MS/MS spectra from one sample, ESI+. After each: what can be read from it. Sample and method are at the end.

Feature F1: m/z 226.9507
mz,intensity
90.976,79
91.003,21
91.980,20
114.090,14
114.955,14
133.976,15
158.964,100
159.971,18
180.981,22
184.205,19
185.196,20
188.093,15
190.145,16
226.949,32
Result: Likely salt cluster ion: C3HO4F3Na3+. A better scan would help confirm this. Confidence 0.95. Retention time: 598 s.

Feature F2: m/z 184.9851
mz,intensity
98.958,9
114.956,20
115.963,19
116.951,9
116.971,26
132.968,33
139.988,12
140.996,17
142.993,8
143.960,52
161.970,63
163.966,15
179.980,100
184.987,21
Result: Reads as inorganic or metal-containing ion. Confidence 0.80. Retention time: 599 s.

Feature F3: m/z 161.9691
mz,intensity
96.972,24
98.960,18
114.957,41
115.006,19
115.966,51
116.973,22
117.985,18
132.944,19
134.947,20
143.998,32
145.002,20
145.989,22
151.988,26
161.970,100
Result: Reads as inorganic or metal-containing ion. A better scan would help confirm this. Confidence 0.75. Retention time: 600 s.

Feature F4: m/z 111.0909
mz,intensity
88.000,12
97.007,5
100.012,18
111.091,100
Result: Composition C6H11N2+; not identified further. Retention time: 598 s.

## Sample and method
Instrument: maXis
Study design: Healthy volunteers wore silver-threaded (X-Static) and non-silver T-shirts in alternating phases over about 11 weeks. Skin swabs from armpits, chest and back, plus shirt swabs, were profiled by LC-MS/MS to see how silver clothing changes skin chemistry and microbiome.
Run type: blank
Method: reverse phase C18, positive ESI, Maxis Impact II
Study: Lululemon clothes study
